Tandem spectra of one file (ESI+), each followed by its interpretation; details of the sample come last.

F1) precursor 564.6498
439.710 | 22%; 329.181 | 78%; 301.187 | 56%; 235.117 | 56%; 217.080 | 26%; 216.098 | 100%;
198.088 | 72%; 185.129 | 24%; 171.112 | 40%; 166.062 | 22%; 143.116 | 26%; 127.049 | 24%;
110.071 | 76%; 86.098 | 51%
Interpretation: Ion formula probably C39H82N+. Some main peaks are unassigned, so the spectrum may be mixed. It comes off at 7.1 min.

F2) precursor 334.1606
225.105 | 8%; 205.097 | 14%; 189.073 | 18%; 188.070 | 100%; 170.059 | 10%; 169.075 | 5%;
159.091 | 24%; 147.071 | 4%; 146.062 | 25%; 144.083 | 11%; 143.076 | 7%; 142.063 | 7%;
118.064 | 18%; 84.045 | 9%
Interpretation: Candidate ion formulas, none certain: C17H24N3O2S+, score 0.31. It comes off at 7.1 min.

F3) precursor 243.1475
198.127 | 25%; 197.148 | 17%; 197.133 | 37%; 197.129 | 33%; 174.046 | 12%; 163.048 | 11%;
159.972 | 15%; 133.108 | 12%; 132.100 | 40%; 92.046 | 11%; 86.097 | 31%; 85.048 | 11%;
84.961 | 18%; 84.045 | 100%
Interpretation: By mass alone: 86.097 C5H12N+, 84.045 C4H6NO+. Often a marker: 86.097 (leucine or isoleucine immonium), 84.045 (glutamate or glutamine fragment); isomers are possible. It comes off at 7.1 min.

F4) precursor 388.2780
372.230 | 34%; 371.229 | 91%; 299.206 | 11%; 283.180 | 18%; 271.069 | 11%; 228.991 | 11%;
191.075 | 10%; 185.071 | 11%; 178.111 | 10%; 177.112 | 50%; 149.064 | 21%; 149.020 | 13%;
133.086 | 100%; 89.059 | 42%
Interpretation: By mass alone: 89.059 C4H9O2+. Often a marker: 89.059 (polyethylene glycol unit); isomers are possible. It comes off at 7.2 min.

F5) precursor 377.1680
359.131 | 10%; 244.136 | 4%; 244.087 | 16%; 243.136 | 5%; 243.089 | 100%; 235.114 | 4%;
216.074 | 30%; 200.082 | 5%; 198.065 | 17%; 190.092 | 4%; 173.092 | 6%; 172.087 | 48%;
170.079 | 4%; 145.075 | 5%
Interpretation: Candidate ion formulas, none certain: C18H25N4O3S+, score 0.52. Top candidate: [M+H]+ of C18H24N4O3S. Assuming C18H25N4O3S+: peaks explained: 244.087 C16H10N3+, 243.136 C16H19O2+, 216.074 C11H10N3O2+, 200.082 C11H10N3O+, 198.065 C11H8N3O+, 190.092 C8H16NO2S+, 172.087 C10H10N3+, 145.075 C9H9N2+. It comes off at 7.2 min.

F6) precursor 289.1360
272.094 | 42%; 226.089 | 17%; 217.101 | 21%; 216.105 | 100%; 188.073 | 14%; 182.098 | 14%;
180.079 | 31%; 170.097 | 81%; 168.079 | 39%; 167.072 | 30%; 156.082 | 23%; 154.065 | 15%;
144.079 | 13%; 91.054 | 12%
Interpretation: Ion formula probably C19H17N2O+. It comes off at 7.3 min.

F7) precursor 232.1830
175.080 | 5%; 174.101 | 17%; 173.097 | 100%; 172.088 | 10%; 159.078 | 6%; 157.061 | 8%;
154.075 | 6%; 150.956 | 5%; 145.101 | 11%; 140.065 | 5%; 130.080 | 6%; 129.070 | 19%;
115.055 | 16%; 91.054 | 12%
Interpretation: Candidate ion formulas, none certain: C14H22N3+, score 0.43. It comes off at 7.3 min.

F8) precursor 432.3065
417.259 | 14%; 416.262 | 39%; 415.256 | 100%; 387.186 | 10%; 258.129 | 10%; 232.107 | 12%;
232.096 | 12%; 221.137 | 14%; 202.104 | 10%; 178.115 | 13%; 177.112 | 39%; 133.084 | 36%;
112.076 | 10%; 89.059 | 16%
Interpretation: By mass alone: 89.059 C4H9O2+. Often a marker: 89.059 (polyethylene glycol unit); isomers are possible. It comes off at 7.4 min.

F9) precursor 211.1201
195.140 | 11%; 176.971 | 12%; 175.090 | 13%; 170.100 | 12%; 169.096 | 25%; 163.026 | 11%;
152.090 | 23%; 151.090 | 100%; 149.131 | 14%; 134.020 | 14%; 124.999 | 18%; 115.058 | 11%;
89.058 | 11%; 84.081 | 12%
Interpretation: Ion formula probably C9H15N4O2+. Some main peaks are unassigned, so the spectrum may be mixed. It comes off at 7.5 min.

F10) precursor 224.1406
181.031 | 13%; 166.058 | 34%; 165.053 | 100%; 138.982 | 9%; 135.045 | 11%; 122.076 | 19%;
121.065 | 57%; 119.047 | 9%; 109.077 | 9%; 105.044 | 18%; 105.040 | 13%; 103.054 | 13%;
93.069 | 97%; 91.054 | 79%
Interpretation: Candidate ion formulas, none certain: C11H18N3O2+, score 0.23. By mass alone: 109.077 C6H9N2+. It comes off at 7.6 min.

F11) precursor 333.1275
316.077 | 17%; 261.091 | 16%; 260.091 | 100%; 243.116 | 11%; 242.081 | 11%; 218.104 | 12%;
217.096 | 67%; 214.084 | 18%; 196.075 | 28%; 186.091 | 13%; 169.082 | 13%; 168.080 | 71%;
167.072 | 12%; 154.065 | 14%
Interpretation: Probably not a sample metabolite as such: calcium adduct ion, CaC16H23NO4+. Estimated probability 0.51. It comes off at 7.6 min.

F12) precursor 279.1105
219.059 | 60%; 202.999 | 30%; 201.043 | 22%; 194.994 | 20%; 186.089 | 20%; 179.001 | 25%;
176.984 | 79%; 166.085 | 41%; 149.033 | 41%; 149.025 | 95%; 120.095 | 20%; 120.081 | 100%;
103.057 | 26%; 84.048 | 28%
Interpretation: Unknown. It comes off at 7.7 min.

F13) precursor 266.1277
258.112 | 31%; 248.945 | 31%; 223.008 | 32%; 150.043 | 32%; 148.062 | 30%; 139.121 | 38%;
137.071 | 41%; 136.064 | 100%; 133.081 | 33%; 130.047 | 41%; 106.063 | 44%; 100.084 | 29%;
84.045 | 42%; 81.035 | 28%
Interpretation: Unassigned. It comes off at 8.2 min.

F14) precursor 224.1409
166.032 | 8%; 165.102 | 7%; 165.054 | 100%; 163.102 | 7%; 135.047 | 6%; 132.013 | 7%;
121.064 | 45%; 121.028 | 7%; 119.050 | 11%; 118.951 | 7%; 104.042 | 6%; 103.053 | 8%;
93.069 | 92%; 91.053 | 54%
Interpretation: Candidate ion formulas, none certain: C11H18N3O2+, score 0.37. It comes off at 8.4 min.

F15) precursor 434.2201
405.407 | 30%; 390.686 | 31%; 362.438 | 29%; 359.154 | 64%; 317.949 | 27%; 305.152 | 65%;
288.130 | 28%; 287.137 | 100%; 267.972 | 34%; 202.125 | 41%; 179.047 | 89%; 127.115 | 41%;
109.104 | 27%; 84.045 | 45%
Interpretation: Ion formula probably C23H32NO7+. A better scan would help confirm this. Some main peaks are unassigned, so the spectrum may be mixed. It comes off at 8.7 min.

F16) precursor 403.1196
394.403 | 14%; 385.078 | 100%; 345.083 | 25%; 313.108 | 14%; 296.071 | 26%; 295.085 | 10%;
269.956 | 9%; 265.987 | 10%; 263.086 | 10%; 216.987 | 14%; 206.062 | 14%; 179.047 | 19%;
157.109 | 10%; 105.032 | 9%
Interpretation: No annotation. It comes off at 8.9 min.

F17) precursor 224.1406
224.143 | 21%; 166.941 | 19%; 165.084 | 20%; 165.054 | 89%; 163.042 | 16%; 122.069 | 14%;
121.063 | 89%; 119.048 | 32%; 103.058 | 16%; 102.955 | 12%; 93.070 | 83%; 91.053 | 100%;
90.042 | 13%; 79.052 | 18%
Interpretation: Candidate ion formulas, none certain: C11H18N3O2+, score 0.66. Top candidate: [M+H]+ of C11H17N3O2. Assuming C11H18N3O2+: fragments: 93.070 C7H9+, 91.053 C7H7+, 79.052 C6H7+. It comes off at 9.0 min.

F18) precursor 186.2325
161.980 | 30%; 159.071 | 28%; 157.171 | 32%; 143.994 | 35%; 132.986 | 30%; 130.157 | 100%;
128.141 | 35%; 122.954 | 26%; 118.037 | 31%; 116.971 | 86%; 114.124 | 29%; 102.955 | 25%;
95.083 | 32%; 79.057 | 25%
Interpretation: Unassigned. It comes off at 9.2 min.

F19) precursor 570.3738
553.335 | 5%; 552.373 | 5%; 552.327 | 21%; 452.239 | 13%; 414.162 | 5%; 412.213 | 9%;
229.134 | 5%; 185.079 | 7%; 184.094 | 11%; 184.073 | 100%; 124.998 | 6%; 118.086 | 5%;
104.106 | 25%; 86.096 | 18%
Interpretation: By mass alone: 118.086 C5H12NO2+, 104.106 C5H14NO+, 86.096 C5H12N+. Often a marker: 104.106 (choline); isomers are possible. It comes off at 9.4 min.

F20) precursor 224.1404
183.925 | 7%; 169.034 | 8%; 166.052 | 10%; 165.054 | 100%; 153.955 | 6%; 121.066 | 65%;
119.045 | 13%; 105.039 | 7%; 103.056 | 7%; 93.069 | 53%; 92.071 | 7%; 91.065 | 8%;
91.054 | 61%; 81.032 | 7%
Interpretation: Candidate ion formulas, none certain: C11H18N3O2+, score 0.22. By mass alone: 92.071 C3H10NO2+. It comes off at 10.3 min.

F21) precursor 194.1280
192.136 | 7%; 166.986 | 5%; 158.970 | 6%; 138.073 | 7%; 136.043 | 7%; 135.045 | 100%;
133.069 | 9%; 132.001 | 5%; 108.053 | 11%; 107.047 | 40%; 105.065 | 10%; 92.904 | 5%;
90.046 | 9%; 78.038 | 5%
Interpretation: Ion formula C10H16N3O+; adduct and structure open. A better scan would help confirm this. Some main peaks are unassigned, so the spectrum may be mixed. It comes off at 10.7 min.

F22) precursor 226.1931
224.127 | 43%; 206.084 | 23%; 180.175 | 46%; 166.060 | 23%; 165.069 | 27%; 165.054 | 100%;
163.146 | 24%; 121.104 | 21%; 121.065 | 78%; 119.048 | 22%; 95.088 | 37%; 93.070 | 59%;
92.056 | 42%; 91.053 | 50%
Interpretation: Unassigned. It comes off at 10.7 min.

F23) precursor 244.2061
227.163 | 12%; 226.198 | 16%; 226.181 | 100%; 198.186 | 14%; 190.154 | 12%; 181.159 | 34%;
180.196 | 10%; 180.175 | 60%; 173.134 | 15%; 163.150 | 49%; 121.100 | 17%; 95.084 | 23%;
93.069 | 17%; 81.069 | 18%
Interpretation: By mass alone: 163.150 C12H19+. It comes off at 10.8 min.

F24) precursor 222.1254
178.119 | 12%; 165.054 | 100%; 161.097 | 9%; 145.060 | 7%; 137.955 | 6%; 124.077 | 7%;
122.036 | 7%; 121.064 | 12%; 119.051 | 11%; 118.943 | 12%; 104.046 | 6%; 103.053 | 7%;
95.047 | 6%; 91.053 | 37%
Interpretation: Candidate ion formulas, none certain: C11H16N3O2+, score 0.28. It comes off at 10.8 min.

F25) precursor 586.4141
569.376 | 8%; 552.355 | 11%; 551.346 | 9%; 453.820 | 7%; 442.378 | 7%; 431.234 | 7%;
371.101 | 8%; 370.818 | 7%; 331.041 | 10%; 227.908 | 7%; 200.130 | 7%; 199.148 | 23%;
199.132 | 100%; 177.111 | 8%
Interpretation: Candidate ion formulas, none certain: C35H56NO6+, score 0.27. It comes off at 10.9 min.

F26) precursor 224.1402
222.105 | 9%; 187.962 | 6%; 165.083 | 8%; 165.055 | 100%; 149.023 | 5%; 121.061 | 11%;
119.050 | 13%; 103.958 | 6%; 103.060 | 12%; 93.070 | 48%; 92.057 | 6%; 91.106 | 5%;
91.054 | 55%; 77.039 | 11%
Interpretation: Candidate ion formulas, none certain: C11H18N3O2+, score 0.19. It comes off at 11.2 min.

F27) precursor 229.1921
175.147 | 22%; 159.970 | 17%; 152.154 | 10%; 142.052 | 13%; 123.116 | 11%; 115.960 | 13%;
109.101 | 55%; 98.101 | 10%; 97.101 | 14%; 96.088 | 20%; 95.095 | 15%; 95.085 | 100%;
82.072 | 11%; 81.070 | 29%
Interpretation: Ion formula probably C12H25N2O2+. A better scan would help confirm this. Estimated probability 0.76. It comes off at 11.7 min.
Peak assignments: 81.070 C6H9+; 95.085 C7H11+; 97.101 C7H13+; 109.101 C8H13+; 123.116 C9H15+

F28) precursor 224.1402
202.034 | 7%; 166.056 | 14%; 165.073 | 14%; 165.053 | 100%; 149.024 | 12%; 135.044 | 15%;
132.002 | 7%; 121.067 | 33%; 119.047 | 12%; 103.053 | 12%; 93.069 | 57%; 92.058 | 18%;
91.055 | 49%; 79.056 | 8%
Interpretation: Candidate ion formulas, none certain: C11H18N3O2+, score 0.26. By mass alone: 79.056 C6H7+. It comes off at 12.1 min.

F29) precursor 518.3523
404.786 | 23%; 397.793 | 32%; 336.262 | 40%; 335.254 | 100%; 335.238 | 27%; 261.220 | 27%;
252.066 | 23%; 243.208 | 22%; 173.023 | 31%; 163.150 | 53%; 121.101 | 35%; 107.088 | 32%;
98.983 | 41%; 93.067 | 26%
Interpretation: By mass alone: 163.150 C12H19+. It comes off at 12.1 min.
